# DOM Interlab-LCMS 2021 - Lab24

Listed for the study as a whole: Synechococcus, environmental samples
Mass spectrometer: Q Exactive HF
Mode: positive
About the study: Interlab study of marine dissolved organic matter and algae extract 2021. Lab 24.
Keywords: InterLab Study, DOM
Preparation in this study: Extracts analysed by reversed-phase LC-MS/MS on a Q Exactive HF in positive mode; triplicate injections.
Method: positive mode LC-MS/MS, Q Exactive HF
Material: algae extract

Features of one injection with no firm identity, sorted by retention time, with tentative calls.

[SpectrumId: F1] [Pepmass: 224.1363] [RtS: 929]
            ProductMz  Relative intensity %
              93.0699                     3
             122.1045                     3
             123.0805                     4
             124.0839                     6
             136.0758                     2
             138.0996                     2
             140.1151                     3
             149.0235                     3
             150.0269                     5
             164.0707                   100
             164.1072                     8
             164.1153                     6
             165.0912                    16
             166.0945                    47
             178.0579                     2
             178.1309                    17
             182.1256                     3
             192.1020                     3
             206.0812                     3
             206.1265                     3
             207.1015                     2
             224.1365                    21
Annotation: Ion formula C13H19O3+; adduct and structure open. The selected precursor is its M+1 isotope peak.

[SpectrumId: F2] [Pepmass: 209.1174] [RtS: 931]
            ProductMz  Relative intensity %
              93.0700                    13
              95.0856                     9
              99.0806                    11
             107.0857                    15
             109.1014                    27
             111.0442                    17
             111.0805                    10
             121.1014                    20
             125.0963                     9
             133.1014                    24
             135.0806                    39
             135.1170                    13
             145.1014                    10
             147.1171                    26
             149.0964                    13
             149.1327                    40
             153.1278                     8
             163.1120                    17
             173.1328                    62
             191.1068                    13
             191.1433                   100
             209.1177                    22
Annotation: Ion formula C12H17O3+; adduct and structure open.
Peak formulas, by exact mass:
- m/z 93.0700 C7H9+ (C5H8O3 lost)
- m/z 95.0856 C7H11+ (C5H6O3 lost)
- m/z 99.0806 C6H11O+ (C6H6O2 lost)
- m/z 107.0857 C8H11+ (C4H6O3 lost)
- m/z 109.1014 C8H13+ (C4H4O3 lost)
- m/z 111.0442 C6H7O2+ (C6H10O lost)
- m/z 111.0805 C7H11O+ (C5H6O2 lost)
- m/z 125.0963 C8H13O+ (C4H4O2 lost)
- m/z 133.1014 C10H13+ (C2H4O3 lost)
- m/z 135.0806 C9H11O+ (C3H6O2 lost)
- m/z 135.1170 C10H15+ (C2H2O3 lost)
- m/z 145.1014 C11H13+ (CH2O2 + H2O lost)
- m/z 147.1171 C11H15+ (CH2O3 lost)
- m/z 149.0964 C10H13O+ (C2H4O2 lost)
- m/z 153.1278 C10H17O+ (C2O2 lost)
- m/z 163.1120 C11H15O+ (CH2O2 lost)
- m/z 191.1068 C12H15O2+ (H2O lost)
- m/z 209.1177 precursor

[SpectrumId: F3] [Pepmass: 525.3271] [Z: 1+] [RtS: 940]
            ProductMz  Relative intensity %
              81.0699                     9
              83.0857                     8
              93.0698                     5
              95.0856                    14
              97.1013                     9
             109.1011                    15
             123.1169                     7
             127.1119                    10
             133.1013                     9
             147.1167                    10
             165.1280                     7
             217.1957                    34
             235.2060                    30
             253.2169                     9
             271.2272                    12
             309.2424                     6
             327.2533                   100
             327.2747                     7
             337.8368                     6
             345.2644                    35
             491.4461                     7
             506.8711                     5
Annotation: Tentatively the lipid MGMG 16:0;O2 (C25H48O11, [M+H]+).
Peak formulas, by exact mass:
- m/z 81.0699 C6H9+
- m/z 83.0857 C6H11+
- m/z 93.0698 C7H9+
- m/z 95.0856 C7H11+
- m/z 97.1013 C7H13+
- m/z 109.1011 C8H13+
- m/z 123.1169 C9H15+
- m/z 127.1119 C8H15O+
- m/z 133.1013 C10H13+
- m/z 147.1167 C11H15+
- m/z 165.1280 C11H17O+
- m/z 217.1957 C16H25+
- m/z 235.2060 C16H27O+
- m/z 253.2169 C16H29O2+
- m/z 271.2272 C16H31O3+
- m/z 327.2533 C19H35O4+ (C6H14O7 lost)
- m/z 345.2644 C19H37O5+ (C6H12O6 lost)

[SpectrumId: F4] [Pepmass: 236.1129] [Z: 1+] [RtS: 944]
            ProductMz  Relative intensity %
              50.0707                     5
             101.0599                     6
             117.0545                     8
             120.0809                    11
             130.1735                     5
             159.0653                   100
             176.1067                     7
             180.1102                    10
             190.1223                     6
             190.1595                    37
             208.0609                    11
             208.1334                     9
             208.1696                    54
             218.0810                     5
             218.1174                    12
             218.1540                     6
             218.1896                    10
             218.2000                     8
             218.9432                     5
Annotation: Ion formula C9H18NO6+; adduct and structure open. A better scan would help confirm this.

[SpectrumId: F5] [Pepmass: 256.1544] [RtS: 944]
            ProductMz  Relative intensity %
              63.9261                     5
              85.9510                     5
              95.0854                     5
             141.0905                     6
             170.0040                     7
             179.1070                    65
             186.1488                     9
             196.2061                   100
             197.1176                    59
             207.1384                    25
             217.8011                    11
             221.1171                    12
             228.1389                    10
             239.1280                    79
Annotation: Ion formula C13H22NO4+; adduct and structure open. This ion alone may not settle the call.
Peak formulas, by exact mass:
- m/z 95.0854 C7H11+ (C6H11NO4 lost)
- m/z 141.0905 C8H13O2+ (C5H9NO2 lost)
- m/z 179.1070 C11H15O2+ (C2H7NO2 lost)
- m/z 186.1488 C10H20NO2+ (C3H2O2 lost)
- m/z 197.1176 C11H17O3+ (C2H5NO lost)
- m/z 221.1171 C13H17O3+ (H2O + NH3 lost)
- m/z 239.1280 C13H19O4+ (NH3 lost)

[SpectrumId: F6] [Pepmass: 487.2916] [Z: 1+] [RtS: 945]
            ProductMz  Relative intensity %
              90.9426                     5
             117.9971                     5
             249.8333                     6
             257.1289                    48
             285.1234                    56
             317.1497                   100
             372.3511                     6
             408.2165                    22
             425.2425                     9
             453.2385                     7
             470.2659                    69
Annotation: Best ion formula, uncertain: C26H39N4O5+.
Peak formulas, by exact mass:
- m/z 257.1289 C15H17N2O2+
- m/z 285.1234 C16H17N2O3+
- m/z 317.1497 C17H21N2O4+ (C9H18N2O lost)
- m/z 408.2165 C25H30NO4+ (CH9N3O lost)
- m/z 470.2659 C26H36N3O5+ (NH3 lost)

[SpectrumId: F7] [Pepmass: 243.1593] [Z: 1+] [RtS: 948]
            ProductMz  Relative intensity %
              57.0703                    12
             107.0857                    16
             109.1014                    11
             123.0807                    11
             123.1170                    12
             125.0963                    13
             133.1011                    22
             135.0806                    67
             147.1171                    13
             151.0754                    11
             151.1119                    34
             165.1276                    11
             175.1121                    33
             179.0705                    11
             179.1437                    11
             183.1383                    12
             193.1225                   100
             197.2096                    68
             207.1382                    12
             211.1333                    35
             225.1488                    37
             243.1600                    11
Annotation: C13H23O4+; most likely C13H22O4 as [M+H]+. No structure assigned.
Peak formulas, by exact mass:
- m/z 57.0703 C4H9+ (C9H14O4 lost)
- m/z 107.0857 C8H11+ (C5H12O4 lost)
- m/z 109.1014 C8H13+ (C5H10O4 lost)
- m/z 123.0807 C8H11O+ (C5H12O3 lost)
- m/z 123.1170 C9H15+ (C4H8O4 lost)
- m/z 125.0963 C8H13O+ (C5H10O3 lost)
- m/z 133.1011 C10H13+ (C3H10O4 lost)
- m/z 147.1171 C11H15+ (C2H8O4 lost)
- m/z 151.1119 C10H15O+ (C3H8O3 lost)
- m/z 165.1276 C11H17O+ (C2H6O3 lost)
- m/z 175.1121 C12H15O+ (CH8O3 lost)
- m/z 179.1437 C12H19O+ (CH2O2 + H2O lost)
- m/z 183.1383 C11H19O2+ (C2H4O2 lost)
- m/z 193.1225 C12H17O2+ (CH6O2 lost)
- m/z 207.1382 C13H19O2+ (2 H2O lost)
- m/z 211.1333 C12H19O3+ (CH4O lost)
- m/z 225.1488 C13H21O3+ (H2O lost)
- m/z 243.1600 precursor

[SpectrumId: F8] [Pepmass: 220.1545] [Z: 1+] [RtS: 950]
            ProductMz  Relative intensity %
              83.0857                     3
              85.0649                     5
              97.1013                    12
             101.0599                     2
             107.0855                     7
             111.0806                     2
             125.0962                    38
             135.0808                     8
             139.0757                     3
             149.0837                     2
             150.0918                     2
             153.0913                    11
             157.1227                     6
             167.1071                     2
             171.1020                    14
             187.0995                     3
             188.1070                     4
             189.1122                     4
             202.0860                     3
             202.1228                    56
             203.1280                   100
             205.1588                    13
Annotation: C10H22NO4+; most likely C10H18O4 as [M+NH4]+. No structure assigned.
Chance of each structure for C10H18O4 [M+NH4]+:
- COC(=O)CCCCCCCC(=O)O (9%)
- Sebacic acid, O=C(O)CCCCCCCCC(=O)O (6%)
- none of these (85%)
Peak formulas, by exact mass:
- m/z 85.0649 C5H9O+ (C5H13NO3 lost)
- m/z 97.1013 C7H13+ (C3H9NO4 lost)
- m/z 107.0855 C8H11+ (C2H11NO4 lost)
- m/z 125.0962 C8H13O+ (C2H9NO3 lost)
- m/z 135.0808 C9H11O+ (CH11NO3 lost)
- m/z 153.0913 C9H13O2+ (CH9NO2 lost)
- m/z 157.1227 C9H17O2+ (CH5NO2 lost)
- m/z 171.1020 C9H15O3+ (CH7NO lost)
- m/z 189.1122 C9H17O4+ (CH5N lost)
- m/z 203.1280 C10H19O4+ (NH3 lost)

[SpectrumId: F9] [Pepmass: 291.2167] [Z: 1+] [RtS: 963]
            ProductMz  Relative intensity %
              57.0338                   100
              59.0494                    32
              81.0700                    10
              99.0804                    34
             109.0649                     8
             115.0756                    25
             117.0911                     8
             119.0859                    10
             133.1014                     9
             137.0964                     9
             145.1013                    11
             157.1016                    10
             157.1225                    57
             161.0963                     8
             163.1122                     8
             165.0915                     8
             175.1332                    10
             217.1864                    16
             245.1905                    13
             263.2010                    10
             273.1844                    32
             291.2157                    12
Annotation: Best ion formula, uncertain: C15H31O5+.
Chance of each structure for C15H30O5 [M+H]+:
- C=CCOCC(C)OCC(C)OCC(C)OCC(C)O (30%)
- 2-[2-[2-(2-prop-2-enoxypropoxy)propoxy]propoxy]propan-1-ol, C=CCOC(C)COC(C)COC(C)COC(C)CO (9%)
- none of these (61%)
Peak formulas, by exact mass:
- m/z 57.0338 C3H5O+
- m/z 59.0494 C3H7O+
- m/z 81.0700 C6H9+
- m/z 99.0804 C6H11O+ (C9H20O4 lost)
- m/z 109.0649 C7H9O+ (C8H22O4 lost)
- m/z 115.0756 C6H11O2+ (C9H20O3 lost)
- m/z 117.0911 C6H13O2+ (C9H18O3 lost)
- m/z 119.0859 C9H11+ (C6H20O5 lost)
- m/z 133.1014 C10H13+ (C5H18O5 lost)
- m/z 137.0964 C9H13O+ (C6H18O4 lost)
- m/z 145.1013 C11H13+ (C4H18O5 lost)
- m/z 157.1016 C12H13+ (C3H18O5 lost)
- m/z 157.1225 C9H17O2+ (C6H14O3 lost)
- m/z 175.1332 C9H19O3+ (C6H12O2 lost)
- m/z 291.2157 precursor

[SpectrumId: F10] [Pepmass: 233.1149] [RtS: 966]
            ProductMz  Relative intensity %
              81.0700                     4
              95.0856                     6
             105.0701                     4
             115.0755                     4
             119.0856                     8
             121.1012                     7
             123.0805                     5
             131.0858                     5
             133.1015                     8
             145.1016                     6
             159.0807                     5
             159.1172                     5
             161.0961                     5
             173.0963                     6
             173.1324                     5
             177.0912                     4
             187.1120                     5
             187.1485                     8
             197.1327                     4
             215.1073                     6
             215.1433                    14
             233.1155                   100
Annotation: C12H18NaO3+; most likely C12H18O3 as [M+Na]+. No structure assigned. This ion alone may not settle the call.
Peak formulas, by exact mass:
- m/z 81.0700 C6H9+ (C6H9NaO3 lost)
- m/z 95.0856 C7H11+ (C5H7NaO3 lost)
- m/z 105.0701 C8H9+ (C4H9NaO3 lost)
- m/z 115.0755 C6H11O2+ (C6H7NaO lost)
- m/z 119.0856 C9H11+ (C3H7NaO3 lost)
- m/z 123.0805 C8H11O+ (C4H7NaO2 lost)
- m/z 131.0858 C10H11+ (C2H7NaO3 lost)
- m/z 133.1015 C10H13+ (C2H5NaO3 lost)
- m/z 145.1016 C11H13+ (CH5NaO3 lost)
- m/z 159.0807 C11H11O+ (CH7NaO2 lost)
- m/z 159.1172 C12H15+ (H3NaO3 lost)
- m/z 161.0961 C11H13O+ (CH5NaO2 lost)
- m/z 173.0963 C12H13O+ (H5NaO2 lost)
- m/z 177.0912 C11H13O2+ (CH5NaO lost)
- m/z 233.1155 precursor

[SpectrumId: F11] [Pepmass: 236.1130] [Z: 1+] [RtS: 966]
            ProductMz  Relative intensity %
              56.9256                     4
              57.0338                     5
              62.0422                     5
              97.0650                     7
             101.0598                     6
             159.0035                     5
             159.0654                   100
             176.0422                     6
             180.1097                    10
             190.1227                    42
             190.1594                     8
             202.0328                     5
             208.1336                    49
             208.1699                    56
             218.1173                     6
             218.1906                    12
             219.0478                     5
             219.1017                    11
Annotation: Best ion formula, uncertain: C9H18NO6+.

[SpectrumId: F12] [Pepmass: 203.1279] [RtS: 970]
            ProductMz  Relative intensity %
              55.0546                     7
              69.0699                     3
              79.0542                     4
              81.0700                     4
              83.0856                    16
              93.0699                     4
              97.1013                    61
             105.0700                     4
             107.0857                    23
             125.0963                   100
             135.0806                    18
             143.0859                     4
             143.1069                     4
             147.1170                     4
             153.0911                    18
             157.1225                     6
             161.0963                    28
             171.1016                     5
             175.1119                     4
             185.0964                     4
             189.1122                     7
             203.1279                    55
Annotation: [M+H]+ of C10H18O4; a weak lead is COC(=O)CCCCCCCC(=O)O or something close to it.
Chance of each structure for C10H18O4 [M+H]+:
- COC(=O)CCCCCCCC(=O)O (39%)
- Sebacic acid, O=C(O)CCCCCCCCC(=O)O (9%)
- none of these (52%)
Peak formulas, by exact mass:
- m/z 55.0546 C4H7+ (C6H12O4 lost)
- m/z 81.0700 C6H9+ (C4H10O4 lost)
- m/z 83.0856 C6H11+ (C4H8O4 lost)
- m/z 97.1013 C7H13+ (C3H6O4 lost)
- m/z 107.0857 C8H11+ (C2H8O4 lost)
- m/z 125.0963 C8H13O+ (C2H6O3 lost)
- m/z 135.0806 C9H11O+ (CH8O3 lost)
- m/z 153.0911 C9H13O2+ (CH6O2 lost)
- m/z 157.1225 C9H17O2+ (CH2O2 lost)
- m/z 171.1016 C9H15O3+ (CH4O lost)
- m/z 189.1122 C9H17O4+ (CH2 lost)
- m/z 203.1279 precursor

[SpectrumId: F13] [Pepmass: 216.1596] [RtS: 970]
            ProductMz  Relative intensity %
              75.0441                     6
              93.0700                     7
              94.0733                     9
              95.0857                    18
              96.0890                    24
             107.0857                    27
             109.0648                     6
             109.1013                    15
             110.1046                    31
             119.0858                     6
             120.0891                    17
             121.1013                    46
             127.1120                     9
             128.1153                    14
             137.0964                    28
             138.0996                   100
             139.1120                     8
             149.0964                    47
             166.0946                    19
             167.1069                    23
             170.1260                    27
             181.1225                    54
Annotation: Best ion formula, uncertain: C11H22NO3+.
Peak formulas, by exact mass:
- m/z 75.0441 C3H7O2+ (C8H15NO lost)
- m/z 93.0700 C7H9+ (C4H13NO3 lost)
- m/z 95.0857 C7H11+ (C4H11NO3 lost)
- m/z 107.0857 C8H11+ (C3H11NO3 lost)
- m/z 109.0648 C7H9O+ (C4H13NO2 lost)
- m/z 109.1013 C8H13+ (C3H9NO3 lost)
- m/z 119.0858 C9H11+ (C2H11NO3 lost)
- m/z 127.1120 C8H15O+ (C3H7NO2 lost)
- m/z 137.0964 C9H13O+ (C2H9NO2 lost)
- m/z 139.1120 C9H15O+ (C2H7NO2 lost)
- m/z 149.0964 C10H13O+ (CH9NO2 lost)
- m/z 167.1069 C10H15O2+ (CH7NO lost)
- m/z 181.1225 C11H17O2+ (H2O + NH3 lost)

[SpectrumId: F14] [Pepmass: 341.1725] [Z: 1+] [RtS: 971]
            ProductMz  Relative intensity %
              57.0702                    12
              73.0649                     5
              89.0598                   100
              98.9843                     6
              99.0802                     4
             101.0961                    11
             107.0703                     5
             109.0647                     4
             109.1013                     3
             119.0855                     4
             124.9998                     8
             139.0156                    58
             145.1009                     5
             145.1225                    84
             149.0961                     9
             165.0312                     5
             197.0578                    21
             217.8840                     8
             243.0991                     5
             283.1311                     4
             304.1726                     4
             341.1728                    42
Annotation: Best ion formula, uncertain: C14H30O7P+.
Peak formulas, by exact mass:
- m/z 57.0702 C4H9+
- m/z 73.0649 C4H9O+
- m/z 89.0598 C4H9O2+
- m/z 98.9843 H4O4P+
- m/z 101.0961 C6H13O+
- m/z 107.0703 C4H11O3+
- m/z 124.9998 C2H6O4P+
- m/z 139.0156 C3H8O4P+
- m/z 145.1009 C11H13+ (C3H17O7P lost)
- m/z 145.1225 C8H17O2+ (C6H13O5P lost)
- m/z 149.0961 C10H13O+ (C4H17O6P lost)
- m/z 165.0312 C5H10O4P+ (C9H20O3 lost)
- m/z 197.0578 C6H14O5P+ (C8H16O2 lost)
- m/z 243.0991 C8H20O6P+ (C6H10O lost)
- m/z 283.1311 C11H24O6P+ (C3H6O lost)
- m/z 341.1728 precursor

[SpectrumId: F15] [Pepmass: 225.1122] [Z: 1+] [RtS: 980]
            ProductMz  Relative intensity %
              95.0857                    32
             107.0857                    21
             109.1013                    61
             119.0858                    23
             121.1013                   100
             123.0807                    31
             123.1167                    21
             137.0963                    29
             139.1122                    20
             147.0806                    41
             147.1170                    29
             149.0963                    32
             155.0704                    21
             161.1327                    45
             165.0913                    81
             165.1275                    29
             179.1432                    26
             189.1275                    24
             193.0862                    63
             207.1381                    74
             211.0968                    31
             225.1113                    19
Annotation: C12H17O4+; most likely C12H16O4 as [M+H]+. No structure assigned.
Peak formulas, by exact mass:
- m/z 95.0857 C7H11+ (C5H6O4 lost)
- m/z 107.0857 C8H11+ (C4H6O4 lost)
- m/z 109.1013 C8H13+ (C4H4O4 lost)
- m/z 119.0858 C9H11+ (C3H6O4 lost)
- m/z 123.0807 C8H11O+ (C4H6O3 lost)
- m/z 123.1167 C9H15+ (C3H2O4 lost)
- m/z 137.0963 C9H13O+ (C3H4O3 lost)
- m/z 139.1122 C9H15O+ (C3H2O3 lost)
- m/z 147.0806 C10H11O+ (C2H6O3 lost)
- m/z 147.1170 C11H15+ (CH2O4 lost)
- m/z 149.0963 C10H13O+ (C2H4O3 lost)
- m/z 155.0704 C8H11O3+ (C4H6O lost)
- m/z 165.0913 C10H13O2+ (C2H4O2 lost)
- m/z 193.0862 C11H13O3+ (CH4O lost)
- m/z 211.0968 C11H15O4+ (CH2 lost)
- m/z 225.1113 precursor
